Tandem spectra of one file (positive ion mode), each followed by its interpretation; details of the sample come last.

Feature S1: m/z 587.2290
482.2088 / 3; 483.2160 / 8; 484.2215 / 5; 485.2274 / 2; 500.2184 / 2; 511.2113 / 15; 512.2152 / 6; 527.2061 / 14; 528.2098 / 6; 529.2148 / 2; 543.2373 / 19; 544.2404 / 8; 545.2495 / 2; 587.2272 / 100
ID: Tentative composition C35H31N4O5+. This scan alone may not settle the call. It comes off at 648 s.
Peaks:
482.2088 C34H28NO2+ loss of CH3N3O3
500.2184 C32H28N4O2+•
511.2113 C33H27N4O2+ loss of C2H4O3
527.2061 C33H27N4O3+ loss of C2H4O2
543.2373 C34H31N4O3+ loss of CO2
587.2272 C35H31N4O5+ precursor
Structure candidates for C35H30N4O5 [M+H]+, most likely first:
C=CC1=C(C)c2cc3[nH]c(c(C=CC(=O)O)c3C)c3c4nc(cc5[nH]c(cc1n2)c(C)c5C=C)C(C)=C4C(=O)C3C(=O)OC: 27%
other: 73%

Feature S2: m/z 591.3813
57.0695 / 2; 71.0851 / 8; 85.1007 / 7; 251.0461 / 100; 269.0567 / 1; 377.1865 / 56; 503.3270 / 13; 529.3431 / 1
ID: By mass alone: 85.1007 C6H13+, 71.0851 C5H11+. Tentative formulas, best first: C34H56O6P+, score 0.36. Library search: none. It comes off at 686 s.

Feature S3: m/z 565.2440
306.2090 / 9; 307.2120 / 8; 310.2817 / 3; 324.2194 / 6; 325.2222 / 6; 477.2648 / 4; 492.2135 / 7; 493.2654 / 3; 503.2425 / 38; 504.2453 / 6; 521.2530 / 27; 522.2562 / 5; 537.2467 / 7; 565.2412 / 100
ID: Neutral losses: CO to 537.2467, CO2 to 521.2530. Formula: undetermined. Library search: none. It comes off at 654 s.

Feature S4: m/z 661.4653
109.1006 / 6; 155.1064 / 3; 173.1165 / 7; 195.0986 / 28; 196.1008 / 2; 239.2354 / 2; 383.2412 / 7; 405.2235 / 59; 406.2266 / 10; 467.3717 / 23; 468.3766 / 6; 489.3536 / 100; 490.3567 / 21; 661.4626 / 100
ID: Tentative composition C37H66NaO8+. It comes off at 702 s.
Peaks:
109.1006 C8H13+
173.1165 C9H17O3+
195.0986 C9H16NaO3+
383.2412 C21H35O6+
405.2235 C21H34NaO6+
467.3717 C28H51O5+ loss of C9H15NaO3
489.3536 C28H50NaO5+ loss of C9H16O3
661.4626 C37H66NaO8+ precursor

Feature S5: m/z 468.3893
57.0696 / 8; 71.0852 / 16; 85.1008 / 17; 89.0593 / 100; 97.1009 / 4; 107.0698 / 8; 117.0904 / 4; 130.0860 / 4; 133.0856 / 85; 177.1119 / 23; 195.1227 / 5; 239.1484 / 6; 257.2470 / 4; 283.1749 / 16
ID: C24H54NO7+; most likely C24H50O7 as [M+NH4]+. No structure assigned. Class: Organooxygen compounds. It comes off at 655 s.
Peaks:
57.0696 C4H9+
71.0852 C5H11+
85.1008 C6H13+
97.1009 C7H13+
107.0698 C4H11O3+
117.0904 C6H13O2+
195.1227 C8H19O5+
239.1484 C10H23O6+
257.2470 C16H33O2+
283.1749 C12H27O7+ loss of C12H27N
Structure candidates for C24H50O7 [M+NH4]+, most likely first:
Hexaethylene glycol monododecyl ether, CCCCCCCCCCCCOCCOCCOCCOCCOCCOCCO: 38%
CCCCCCCCCCC(C)OCCOCCOCCOCCOCCOCCO (in silico): 5%
other: 57%

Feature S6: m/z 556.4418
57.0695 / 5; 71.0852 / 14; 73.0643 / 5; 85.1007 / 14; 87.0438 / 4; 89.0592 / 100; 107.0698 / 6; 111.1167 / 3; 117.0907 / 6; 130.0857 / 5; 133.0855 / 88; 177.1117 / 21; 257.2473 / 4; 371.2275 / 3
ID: [M+NH4]+ of C28H58O9; a weak lead is Octaethylene glycol monododecyl ether, CCCCCCCCCCCCOCCOCCOCCOCCOCCOCCOCCOCCO or something close to it. Class: Organooxygen compounds. It comes off at 661 s.
Peaks:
57.0695 C4H9+
71.0852 C5H11+
73.0643 C4H9O+
85.1007 C6H13+
87.0438 C4H7O2+
89.0592 C4H9O2+
107.0698 C4H11O3+
117.0907 C6H13O2+
133.0855 C6H13O3+
177.1117 C8H17O4+
Structure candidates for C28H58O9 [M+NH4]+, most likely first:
Octaethylene glycol monododecyl ether, CCCCCCCCCCCCOCCOCCOCCOCCOCCOCCOCCOCCO: 57%
other: 43%

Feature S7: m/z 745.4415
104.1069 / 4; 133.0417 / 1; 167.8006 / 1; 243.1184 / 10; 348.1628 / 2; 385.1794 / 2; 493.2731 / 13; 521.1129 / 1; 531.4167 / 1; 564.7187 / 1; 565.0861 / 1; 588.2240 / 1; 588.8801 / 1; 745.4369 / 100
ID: By mass alone: 104.1069 C5H14NO+. Tentative formulas, best first: C44H61N2O8+, score 0.15. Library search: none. It comes off at 684 s.

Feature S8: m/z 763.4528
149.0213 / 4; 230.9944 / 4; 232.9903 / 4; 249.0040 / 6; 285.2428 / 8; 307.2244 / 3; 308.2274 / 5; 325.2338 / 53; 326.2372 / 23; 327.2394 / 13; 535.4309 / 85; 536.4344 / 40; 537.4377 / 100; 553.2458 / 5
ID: Tentative composition C37H70NaO12S+. The selected precursor is its M+2 isotope peak. It comes off at 732 s.

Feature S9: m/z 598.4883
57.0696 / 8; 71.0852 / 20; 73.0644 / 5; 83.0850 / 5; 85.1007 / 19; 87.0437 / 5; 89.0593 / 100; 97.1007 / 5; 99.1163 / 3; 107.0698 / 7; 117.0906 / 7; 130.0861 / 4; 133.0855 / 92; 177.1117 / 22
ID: [M+NH4]+ of C31H64O9; a weak lead is CCCCCCCCCCCCCCCOCCOCCOCCOCCOCCOCCOCCOCCO or something close to it. Class: Organooxygen compounds. It comes off at 654 s.
Peaks:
57.0696 C4H9+
71.0852 C5H11+
73.0644 C4H9O+
83.0850 C6H11+
85.1007 C6H13+
87.0437 C4H7O2+
97.1007 C7H13+
107.0698 C4H11O3+
117.0906 C6H13O2+
Structure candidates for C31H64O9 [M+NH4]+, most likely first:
CCCCCCCCCCCCCCCOCCOCCOCCOCCOCCOCCOCCOCCO: 64%
other: 36%

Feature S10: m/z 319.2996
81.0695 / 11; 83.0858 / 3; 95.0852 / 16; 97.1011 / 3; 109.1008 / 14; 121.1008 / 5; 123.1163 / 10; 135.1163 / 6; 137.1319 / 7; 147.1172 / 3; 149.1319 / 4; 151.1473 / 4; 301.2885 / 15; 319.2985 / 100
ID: C22H39O+; most likely C22H40O2 as [M+H-H2O]+. No structure assigned. Class: Fatty Acyls. It comes off at 687 s.
Peaks:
81.0695 C6H9+
83.0858 C6H11+
95.0852 C7H11+
97.1011 C7H13+
109.1008 C8H13+
121.1008 C9H13+ loss of C13H26O
123.1163 C9H15+ loss of C13H24O
135.1163 C10H15+ loss of C12H24O
137.1319 C10H17+ loss of C12H22O
147.1172 C11H15+ loss of C11H24O
149.1319 C11H17+ loss of C11H22O
151.1473 C11H19+ loss of C11H20O
301.2885 C22H37+ loss of H2O
319.2985 C22H39O+ precursor

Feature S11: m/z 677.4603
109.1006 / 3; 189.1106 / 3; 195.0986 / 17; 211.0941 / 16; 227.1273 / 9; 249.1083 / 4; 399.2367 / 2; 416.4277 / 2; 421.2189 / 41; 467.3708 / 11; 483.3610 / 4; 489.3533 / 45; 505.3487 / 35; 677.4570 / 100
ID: Tentative composition C37H66NaO9+. It comes off at 681 s.
Peaks:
109.1006 C8H13+
189.1106 C9H17O4+
195.0986 C9H16NaO3+
211.0941 C9H16NaO4+
227.1273 C12H19O4+
249.1083 C12H18NaO4+
399.2367 C21H35O7+
421.2189 C21H34NaO7+
467.3708 C28H51O5+
489.3533 C28H50NaO5+ loss of C9H16O4
505.3487 C28H50NaO6+ loss of C9H16O3
677.4570 C37H66NaO9+ precursor

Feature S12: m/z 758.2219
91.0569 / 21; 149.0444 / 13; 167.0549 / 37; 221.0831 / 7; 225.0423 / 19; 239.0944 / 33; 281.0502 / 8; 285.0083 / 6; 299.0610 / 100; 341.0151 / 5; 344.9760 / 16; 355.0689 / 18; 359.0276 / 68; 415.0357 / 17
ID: Reads as siloxane background ion. It comes off at 708 s.

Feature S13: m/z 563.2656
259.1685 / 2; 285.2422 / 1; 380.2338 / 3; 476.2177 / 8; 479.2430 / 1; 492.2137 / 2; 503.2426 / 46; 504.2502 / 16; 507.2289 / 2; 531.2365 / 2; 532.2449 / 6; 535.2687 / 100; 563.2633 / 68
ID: Tentative composition C34H35N4O4+. Class: Tetrapyrroles and derivatives. It comes off at 679 s.
Peaks:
503.2426 C32H31N4O2+ loss of C2H4O2
535.2687 C33H35N4O3+ loss of CO
563.2633 C34H35N4O4+ precursor
Structure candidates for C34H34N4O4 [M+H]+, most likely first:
C=CC1=C(C)c2cc3[nH]c(cc4nc(cc5[nH]c(cc1n2)c(C)c5CCC(=O)O)C(CCOC=O)=C4C)c(C)c3C=C: 20%
other: 80%

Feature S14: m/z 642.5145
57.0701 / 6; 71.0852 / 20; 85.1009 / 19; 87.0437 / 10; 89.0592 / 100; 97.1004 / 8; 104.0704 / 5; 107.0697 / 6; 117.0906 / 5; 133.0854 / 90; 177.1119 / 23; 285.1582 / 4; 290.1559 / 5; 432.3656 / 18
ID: [M+NH4]+ of C33H68O10; a weak lead is CCCCCCCCCCCCCCCOCCOCCOCCOCCOCCOCCOCCOCCOCCO or something close to it. Class: Organooxygen compounds. It comes off at 654 s.
Peaks:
57.0701 C4H9+
71.0852 C5H11+
85.1009 C6H13+
87.0437 C4H7O2+
89.0592 C4H9O2+
97.1004 C7H13+
107.0697 C4H11O3+
117.0906 C6H13O2+
133.0854 C6H13O3+
177.1119 C8H17O4+
Structure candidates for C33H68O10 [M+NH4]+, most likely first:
CCCCCCCCCCCCCCCOCCOCCOCCOCCOCCOCCOCCOCCOCCO: 56%
other: 44%

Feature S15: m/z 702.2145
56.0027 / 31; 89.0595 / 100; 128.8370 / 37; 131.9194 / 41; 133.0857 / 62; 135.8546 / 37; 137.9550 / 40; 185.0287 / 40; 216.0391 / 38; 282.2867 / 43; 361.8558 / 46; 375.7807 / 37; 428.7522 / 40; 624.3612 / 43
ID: Reads as siloxane background ion. This scan alone may not settle the call. It comes off at 678 s.

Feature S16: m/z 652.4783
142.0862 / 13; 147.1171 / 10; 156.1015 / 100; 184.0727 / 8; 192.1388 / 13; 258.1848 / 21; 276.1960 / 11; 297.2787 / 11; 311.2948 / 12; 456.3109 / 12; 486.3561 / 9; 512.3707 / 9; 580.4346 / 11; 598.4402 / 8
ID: Tentative composition C37H66NO8+. It comes off at 649 s.
Peaks:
142.0862 C7H12NO2+
147.1171 C11H15+
156.1015 C8H14NO2+
258.1848 C17H24NO+
297.2787 C19H37O2+
580.4346 C37H58NO4+ loss of H8O4

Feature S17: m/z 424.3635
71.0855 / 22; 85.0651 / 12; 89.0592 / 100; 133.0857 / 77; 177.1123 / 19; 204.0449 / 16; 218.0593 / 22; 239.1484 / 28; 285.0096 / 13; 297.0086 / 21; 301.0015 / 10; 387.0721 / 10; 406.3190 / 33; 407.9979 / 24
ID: [M+NH4]+ of C22H46O6; a weak lead is Laureth-5, CCCCCCCCCCCCOCCOCCOCCOCCOCCO or something close to it. It comes off at 653 s.
Peaks:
71.0855 C5H11+
85.0651 C5H9O+
239.1484 C10H23O6+ loss of C12H27N
Structure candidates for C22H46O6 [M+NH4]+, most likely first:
Laureth-5, CCCCCCCCCCCCOCCOCCOCCOCCOCCO: 60%
other: 40%

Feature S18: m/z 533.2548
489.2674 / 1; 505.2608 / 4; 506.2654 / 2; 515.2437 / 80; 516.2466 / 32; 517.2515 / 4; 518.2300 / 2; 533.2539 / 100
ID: Tentative composition C33H33N4O3+. It comes off at 648 s.
Peaks:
515.2437 C33H31N4O2+ loss of H2O
533.2539 C33H33N4O3+ precursor

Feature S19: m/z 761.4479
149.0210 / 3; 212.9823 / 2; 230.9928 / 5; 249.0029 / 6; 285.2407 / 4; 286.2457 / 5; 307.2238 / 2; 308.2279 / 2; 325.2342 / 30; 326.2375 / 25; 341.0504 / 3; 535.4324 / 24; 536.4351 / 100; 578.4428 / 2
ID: A weak lead: SQDG 28:0, C37H70O12S, [M+Na]+. It comes off at 717 s.
Peaks:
230.9928 C6H8NaO6S+
285.2407 C17H33O3+
325.2342 C17H34NaO4+

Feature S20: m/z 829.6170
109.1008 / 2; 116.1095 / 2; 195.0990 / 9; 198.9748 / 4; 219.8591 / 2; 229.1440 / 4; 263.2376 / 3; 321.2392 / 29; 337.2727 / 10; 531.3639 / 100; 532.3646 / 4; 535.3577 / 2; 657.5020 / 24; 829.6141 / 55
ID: Tentative composition C48H86NaO9+. It comes off at 710 s.
Peaks:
195.0990 C9H16NaO3+
321.2392 C18H34NaO3+
337.2727 C21H37O3+
531.3639 C30H52NaO6+
657.5020 C39H70NaO6+ loss of C9H16O3
829.6141 C48H86NaO9+ precursor

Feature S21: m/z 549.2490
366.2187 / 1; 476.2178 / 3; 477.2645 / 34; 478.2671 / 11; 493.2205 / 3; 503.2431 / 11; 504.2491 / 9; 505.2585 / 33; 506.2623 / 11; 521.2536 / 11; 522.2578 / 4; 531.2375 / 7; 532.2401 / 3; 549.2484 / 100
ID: [M+H]+ of C33H32N4O4; a weak lead is C=Cc1c(C)c2cc3nc4c5c6nc(cc7[nH]c(cc1[nH]2)c(C)c7CC)C(C)=C6C(=O)OC5(O)C(=O)CCC4C3C or something close to it. Class: Tetrapyrroles and derivatives. It comes off at 650 s.
Peaks:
477.2645 C31H33N4O+ loss of C2O3
493.2205 C30H29N4O3+ loss of C3H4O
503.2431 C32H31N4O2+ loss of CH2O2
504.2491 C32H32N4O2+•
505.2585 C32H33N4O2+ loss of CO2
521.2536 C32H33N4O3+ loss of CO
531.2375 C33H31N4O3+ loss of H2O
549.2484 C33H33N4O4+ precursor
Structure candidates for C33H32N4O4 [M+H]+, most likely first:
C=Cc1c(C)c2cc3nc4c5c6nc(cc7[nH]c(cc1[nH]2)c(C)c7CC)C(C)=C6C(=O)OC5(O)C(=O)CCC4C3C: 35%
C=CC1=C(C)c2cc3[nH]c(c4c5[nH]c(cc6nc(cc1n2)C(C)=C6CC)c(C)c5C(=O)OC4=O)C(CCC=O)C3C (in silico): 4%
other: 61%

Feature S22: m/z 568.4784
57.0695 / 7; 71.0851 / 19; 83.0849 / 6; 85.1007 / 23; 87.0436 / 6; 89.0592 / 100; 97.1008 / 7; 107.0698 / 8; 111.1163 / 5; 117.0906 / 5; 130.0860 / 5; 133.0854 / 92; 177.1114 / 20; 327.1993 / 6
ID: [M+NH4]+ of C30H62O8; a weak lead is CCCCCCCCCCCCCCCCOCCOCCOCCOCCOCCOCCOCCO or something close to it. Class: Organooxygen compounds. It comes off at 668 s.
Peaks:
57.0695 C4H9+
71.0851 C5H11+
83.0849 C6H11+
85.1007 C6H13+
87.0436 C4H7O2+
97.1008 C7H13+
107.0698 C4H11O3+
111.1163 C8H15+
117.0906 C6H13O2+
327.1993 C14H31O8+
Structure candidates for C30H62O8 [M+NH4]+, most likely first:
CCCCCCCCCCCCCCCCOCCOCCOCCOCCOCCOCCOCCO: 68%
other: 32%

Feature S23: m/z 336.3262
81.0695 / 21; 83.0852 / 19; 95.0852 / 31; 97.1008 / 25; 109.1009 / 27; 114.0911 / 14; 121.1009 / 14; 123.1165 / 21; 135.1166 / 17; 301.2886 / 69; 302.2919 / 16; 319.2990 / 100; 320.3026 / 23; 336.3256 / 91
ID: A weak lead: FA 22:2 amide, C22H41NO, [M+H]+. It comes off at 685 s.
Peaks:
81.0695 C6H9+
83.0852 C6H11+
95.0852 C7H11+
97.1008 C7H13+
109.1009 C8H13+
114.0911 C6H12NO+
121.1009 C9H13+
123.1165 C9H15+
135.1166 C10H15+
301.2886 C22H37+ loss of H2O + NH3
319.2990 C22H39O+ loss of NH3
336.3256 C22H42NO+ precursor

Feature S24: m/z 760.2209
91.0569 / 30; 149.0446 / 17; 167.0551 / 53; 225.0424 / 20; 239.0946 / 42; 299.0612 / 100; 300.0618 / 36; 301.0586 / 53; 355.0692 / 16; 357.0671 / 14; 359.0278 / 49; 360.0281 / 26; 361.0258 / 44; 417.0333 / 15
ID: Reads as siloxane background ion. It comes off at 711 s.

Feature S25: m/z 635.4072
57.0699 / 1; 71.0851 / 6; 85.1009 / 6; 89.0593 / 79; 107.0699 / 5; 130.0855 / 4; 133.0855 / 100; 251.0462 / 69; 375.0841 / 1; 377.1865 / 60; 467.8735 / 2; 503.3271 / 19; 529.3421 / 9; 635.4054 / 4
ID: By mass alone: 133.0855 C6H13O3+, 107.0699 C4H11O3+, 89.0593 C4H9O2+, 85.1009 C6H13+, 71.0851 C5H11+. Formula: undetermined. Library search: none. It comes off at 684 s.

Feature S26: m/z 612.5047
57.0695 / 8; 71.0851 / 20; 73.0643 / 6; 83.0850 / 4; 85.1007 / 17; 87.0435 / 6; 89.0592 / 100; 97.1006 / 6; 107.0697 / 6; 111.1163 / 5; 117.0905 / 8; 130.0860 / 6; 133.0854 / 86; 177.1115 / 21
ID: [M+NH4]+ of C32H66O9; a weak lead is CCCCCCCCCCCCCCCCOCCOCCOCCOCCOCCOCCOCCOCCO or something close to it. Class: Organooxygen compounds. It comes off at 667 s.
Peaks:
57.0695 C4H9+
71.0851 C5H11+
73.0643 C4H9O+
83.0850 C6H11+
85.1007 C6H13+
87.0435 C4H7O2+
97.1006 C7H13+
107.0697 C4H11O3+
111.1163 C8H15+
117.0905 C6H13O2+
Structure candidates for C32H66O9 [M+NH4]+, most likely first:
CCCCCCCCCCCCCCCCOCCOCCOCCOCCOCCOCCOCCOCCO: 69%
other: 31%

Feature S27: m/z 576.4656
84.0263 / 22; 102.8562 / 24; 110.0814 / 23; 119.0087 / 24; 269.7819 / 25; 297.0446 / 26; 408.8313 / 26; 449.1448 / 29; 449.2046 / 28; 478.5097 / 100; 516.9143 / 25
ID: Tentative composition C32H66NO5S+. This scan alone may not settle the call. It comes off at 738 s.

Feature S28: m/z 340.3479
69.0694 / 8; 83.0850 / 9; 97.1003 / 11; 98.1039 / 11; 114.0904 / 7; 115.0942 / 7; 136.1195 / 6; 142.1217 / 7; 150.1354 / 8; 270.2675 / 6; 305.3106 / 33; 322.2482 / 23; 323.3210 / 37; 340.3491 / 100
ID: Tentative composition C22H44NO+. The selected precursor is its M+2 isotope peak. It comes off at 692 s.

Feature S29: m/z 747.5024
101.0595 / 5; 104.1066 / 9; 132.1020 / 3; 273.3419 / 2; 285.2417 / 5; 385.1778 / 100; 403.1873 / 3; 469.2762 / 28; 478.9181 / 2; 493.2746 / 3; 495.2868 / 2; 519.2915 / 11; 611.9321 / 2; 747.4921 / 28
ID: By mass alone: 104.1066 C5H14NO+, 101.0595 C5H9O2+. Formula: undetermined. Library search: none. It comes off at 710 s.

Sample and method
Source given for the study: environmental samples
Instrument: LTQ Orbitrap Elite
Sample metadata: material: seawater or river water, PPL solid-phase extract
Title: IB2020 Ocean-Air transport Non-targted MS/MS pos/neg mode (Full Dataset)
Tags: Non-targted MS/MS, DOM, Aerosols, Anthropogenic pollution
